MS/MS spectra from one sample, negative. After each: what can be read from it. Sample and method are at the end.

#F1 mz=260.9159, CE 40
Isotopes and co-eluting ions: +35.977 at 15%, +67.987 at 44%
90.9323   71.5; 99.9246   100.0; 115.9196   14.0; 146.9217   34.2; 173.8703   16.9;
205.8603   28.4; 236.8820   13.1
Likely inorganic or metal-containing ion. It comes off at 4.8 min.

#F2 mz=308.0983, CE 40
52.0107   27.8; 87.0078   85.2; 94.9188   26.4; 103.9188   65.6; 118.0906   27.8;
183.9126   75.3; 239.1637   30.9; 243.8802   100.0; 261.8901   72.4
Ion formula probably C11H18NO9-. Some main peaks are unassigned, so the spectrum may be mixed. The spectrum may be mixed. It comes off at 4.8 min.

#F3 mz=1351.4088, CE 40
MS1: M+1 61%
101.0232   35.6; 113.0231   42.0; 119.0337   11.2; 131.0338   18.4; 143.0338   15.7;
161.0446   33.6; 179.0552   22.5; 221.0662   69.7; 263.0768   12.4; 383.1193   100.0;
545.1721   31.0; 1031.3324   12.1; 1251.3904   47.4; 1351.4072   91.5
Formula: undetermined. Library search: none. It comes off at 4.9 min.

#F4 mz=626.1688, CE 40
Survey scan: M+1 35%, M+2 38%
59.0126   45.2 [C2H3O2-]; 71.0126   48.5 [C3H3O2-]; 73.0281   12.6 [C3H5O2-]; 83.0126   14.0 [C4H3O2-]; 85.0283   22.2 [C4H5O2-];
89.0233   20.6 [C3H5O3-]; 99.0075   100.0 [C4H3O3-]; 101.0231   28.5 [C4H5O3-]; 113.0232   33.1 [C5H5O3-]; 117.0180   21.3 [C4H5O4-];
161.0449   14.3 [C6H9O5-]; 221.0653   20.1 [C8H13O7-]; 383.1184   13.1 [C14H23O12-]; 515.6608   25.3
Ion formula probably C21H37ClNO18-. It comes off at 4.9 min.

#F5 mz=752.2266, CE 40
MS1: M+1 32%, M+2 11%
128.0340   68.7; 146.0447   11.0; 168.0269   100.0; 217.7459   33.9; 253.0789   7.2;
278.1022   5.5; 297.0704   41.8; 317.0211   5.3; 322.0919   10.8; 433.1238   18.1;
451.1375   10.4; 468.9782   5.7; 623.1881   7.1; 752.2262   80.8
Formula candidates: C41H39NO11P- (score 0.28, explains 87%). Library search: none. It comes off at 5.0 min.

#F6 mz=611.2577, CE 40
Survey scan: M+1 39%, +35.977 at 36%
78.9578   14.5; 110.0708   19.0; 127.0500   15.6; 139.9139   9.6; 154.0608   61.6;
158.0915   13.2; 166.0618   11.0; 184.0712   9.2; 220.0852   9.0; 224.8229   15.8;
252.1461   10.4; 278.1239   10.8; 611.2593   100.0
Formula: undetermined. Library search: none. It comes off at 5.1 min.

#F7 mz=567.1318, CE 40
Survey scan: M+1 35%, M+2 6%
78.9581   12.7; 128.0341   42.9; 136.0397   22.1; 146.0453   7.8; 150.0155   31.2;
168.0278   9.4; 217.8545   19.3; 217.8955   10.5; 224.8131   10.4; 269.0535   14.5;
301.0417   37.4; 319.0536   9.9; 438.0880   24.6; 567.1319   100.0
Precursor loses C5H7NO3 to 438.0880. Formula: undetermined. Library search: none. It comes off at 4.9 min.

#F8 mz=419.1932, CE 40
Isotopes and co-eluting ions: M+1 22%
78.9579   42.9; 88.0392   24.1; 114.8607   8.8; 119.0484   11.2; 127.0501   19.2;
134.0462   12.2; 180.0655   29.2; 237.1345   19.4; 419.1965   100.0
Formula: undetermined. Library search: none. It comes off at 5.1 min.

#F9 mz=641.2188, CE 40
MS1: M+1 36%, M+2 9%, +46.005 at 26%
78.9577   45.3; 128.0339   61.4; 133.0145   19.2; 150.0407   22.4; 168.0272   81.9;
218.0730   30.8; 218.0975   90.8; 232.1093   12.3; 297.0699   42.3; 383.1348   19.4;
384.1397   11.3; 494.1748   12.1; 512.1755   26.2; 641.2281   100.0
Precursor loses C5H7NO3 to 512.1755. Formula: undetermined. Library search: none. It comes off at 4.9 min.

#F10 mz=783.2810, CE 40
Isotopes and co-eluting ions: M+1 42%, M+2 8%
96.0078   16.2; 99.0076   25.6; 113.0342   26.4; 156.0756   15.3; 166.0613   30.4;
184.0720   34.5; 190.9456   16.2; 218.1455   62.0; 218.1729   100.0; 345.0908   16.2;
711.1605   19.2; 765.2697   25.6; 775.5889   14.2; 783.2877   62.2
Formula: undetermined. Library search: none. It comes off at 5.0 min.

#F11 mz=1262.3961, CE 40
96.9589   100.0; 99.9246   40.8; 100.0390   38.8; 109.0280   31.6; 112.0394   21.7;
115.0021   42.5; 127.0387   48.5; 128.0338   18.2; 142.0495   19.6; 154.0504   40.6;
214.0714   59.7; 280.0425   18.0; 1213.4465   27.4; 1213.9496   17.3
Formula: undetermined. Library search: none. The spectrum may be mixed. It comes off at 5.0 min.

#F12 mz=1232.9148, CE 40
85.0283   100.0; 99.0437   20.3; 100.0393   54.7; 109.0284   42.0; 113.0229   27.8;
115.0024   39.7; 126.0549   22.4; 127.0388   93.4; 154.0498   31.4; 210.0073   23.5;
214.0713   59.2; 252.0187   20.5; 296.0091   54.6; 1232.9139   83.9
Formula: undetermined. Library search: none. The spectrum may be mixed. It comes off at 5.1 min.

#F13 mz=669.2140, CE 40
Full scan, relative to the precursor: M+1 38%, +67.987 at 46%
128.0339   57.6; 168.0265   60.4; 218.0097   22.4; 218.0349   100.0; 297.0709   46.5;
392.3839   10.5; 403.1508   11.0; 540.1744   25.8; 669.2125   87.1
Formula candidates: C29H37N2O16- (score 0.11, explains 93%). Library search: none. It comes off at 5.0 min.

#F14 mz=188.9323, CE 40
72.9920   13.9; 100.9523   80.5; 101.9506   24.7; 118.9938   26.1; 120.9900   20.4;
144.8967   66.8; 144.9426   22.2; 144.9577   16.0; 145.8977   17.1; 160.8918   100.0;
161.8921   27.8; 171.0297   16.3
Likely inorganic or metal-containing ion. The spectrum may be mixed. It comes off at 4.8 min.

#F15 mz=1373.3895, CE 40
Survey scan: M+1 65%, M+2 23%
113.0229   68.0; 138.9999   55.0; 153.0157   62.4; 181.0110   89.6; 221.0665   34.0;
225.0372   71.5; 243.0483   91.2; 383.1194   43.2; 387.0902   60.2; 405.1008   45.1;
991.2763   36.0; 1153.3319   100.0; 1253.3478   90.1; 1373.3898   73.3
Formula: undetermined. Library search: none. It comes off at 4.9 min.

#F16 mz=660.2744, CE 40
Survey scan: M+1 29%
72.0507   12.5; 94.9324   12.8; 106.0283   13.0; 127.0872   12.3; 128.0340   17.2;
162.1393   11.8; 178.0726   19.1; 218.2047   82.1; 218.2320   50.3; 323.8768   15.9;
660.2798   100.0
Formula: undetermined. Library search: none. It comes off at 5.1 min.

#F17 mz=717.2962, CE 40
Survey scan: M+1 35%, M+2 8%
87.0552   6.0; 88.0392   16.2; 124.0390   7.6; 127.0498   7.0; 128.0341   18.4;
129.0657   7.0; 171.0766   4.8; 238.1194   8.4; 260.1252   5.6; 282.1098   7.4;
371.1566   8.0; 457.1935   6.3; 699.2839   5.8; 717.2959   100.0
Precursor loses H2O to 699.2839. Formula: undetermined. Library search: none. It comes off at 5.1 min.

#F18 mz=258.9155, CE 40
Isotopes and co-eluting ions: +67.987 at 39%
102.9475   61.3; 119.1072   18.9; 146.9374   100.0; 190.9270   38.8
Likely inorganic or metal-containing ion. It comes off at 5.0 min.

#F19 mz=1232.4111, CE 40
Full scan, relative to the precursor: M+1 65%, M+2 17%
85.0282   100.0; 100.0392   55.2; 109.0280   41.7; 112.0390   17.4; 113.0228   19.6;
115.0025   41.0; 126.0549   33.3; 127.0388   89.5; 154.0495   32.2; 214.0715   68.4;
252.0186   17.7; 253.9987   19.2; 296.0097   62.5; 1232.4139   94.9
Formula: undetermined. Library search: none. It comes off at 5.1 min.

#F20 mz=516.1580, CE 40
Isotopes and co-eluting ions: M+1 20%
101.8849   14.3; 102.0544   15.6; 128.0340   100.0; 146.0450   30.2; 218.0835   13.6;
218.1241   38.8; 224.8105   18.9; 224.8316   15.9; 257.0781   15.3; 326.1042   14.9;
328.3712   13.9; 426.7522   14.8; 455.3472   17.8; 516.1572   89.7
Formula: undetermined. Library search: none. It comes off at 4.9 min.

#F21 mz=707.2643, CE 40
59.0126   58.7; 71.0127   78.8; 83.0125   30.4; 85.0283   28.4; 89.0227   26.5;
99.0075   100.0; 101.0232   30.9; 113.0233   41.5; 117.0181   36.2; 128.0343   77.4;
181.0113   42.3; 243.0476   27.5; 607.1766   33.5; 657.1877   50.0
Formula: undetermined. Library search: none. The spectrum may be mixed. It comes off at 4.9 min.

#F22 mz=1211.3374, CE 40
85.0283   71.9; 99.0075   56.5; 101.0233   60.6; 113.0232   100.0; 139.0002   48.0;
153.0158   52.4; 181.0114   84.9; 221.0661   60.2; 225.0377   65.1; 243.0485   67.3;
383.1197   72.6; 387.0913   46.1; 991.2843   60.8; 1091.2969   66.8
Formula: undetermined. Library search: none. It comes off at 4.9 min.

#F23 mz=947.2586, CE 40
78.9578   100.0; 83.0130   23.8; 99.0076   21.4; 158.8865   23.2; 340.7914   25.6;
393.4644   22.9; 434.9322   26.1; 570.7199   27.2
Formula: undetermined. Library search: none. The spectrum may be mixed. It comes off at 4.9 min.

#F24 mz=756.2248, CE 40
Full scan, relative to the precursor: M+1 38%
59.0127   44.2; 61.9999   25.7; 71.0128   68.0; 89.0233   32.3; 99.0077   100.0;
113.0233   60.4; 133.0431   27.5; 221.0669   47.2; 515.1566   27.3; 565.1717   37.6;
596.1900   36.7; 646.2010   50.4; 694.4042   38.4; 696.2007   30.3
Precursor loses C2H4O2 to 696.2007. Formula: undetermined. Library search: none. It comes off at 5.0 min.

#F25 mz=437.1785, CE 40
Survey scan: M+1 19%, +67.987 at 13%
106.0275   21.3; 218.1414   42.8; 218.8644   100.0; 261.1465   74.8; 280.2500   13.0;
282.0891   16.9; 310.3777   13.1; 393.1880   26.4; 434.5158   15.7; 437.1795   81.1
Precursor loses CO2 to 393.1880, C6H8O6 to 261.1465. Formula: undetermined. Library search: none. It comes off at 5.1 min.

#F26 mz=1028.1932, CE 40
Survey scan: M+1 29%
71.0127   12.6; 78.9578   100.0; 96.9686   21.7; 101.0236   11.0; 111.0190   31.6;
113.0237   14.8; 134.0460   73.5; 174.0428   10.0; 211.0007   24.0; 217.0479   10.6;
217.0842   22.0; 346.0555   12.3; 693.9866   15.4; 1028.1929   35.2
Formula: undetermined. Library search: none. It comes off at 4.9 min.

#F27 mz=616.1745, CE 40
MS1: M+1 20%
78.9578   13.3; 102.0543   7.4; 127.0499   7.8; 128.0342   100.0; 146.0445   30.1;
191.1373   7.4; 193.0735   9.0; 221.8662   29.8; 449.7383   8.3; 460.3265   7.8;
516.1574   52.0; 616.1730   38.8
Formula: undetermined. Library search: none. It comes off at 5.1 min.

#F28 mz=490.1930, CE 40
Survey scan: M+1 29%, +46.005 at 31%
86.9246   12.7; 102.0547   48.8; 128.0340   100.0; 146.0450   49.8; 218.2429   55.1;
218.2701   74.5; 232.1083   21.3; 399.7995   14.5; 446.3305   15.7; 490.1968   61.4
Formula: undetermined. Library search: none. It comes off at 5.0 min.

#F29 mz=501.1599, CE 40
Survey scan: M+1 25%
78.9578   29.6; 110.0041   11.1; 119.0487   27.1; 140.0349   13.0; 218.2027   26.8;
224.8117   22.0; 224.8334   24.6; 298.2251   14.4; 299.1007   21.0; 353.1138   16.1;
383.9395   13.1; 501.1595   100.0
The ion is C21H26N4NaO9-. This ion alone may not settle the call. It comes off at 5.1 min.

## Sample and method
Sample origin: Edwardsiella tarda
Instrument: Agilent 6470A
Medium: M9 minimal medium
Time: 5 h
Material: Bacterial cells
Treatment: exogenous L-arginine
Strain: ATCC 15947
Run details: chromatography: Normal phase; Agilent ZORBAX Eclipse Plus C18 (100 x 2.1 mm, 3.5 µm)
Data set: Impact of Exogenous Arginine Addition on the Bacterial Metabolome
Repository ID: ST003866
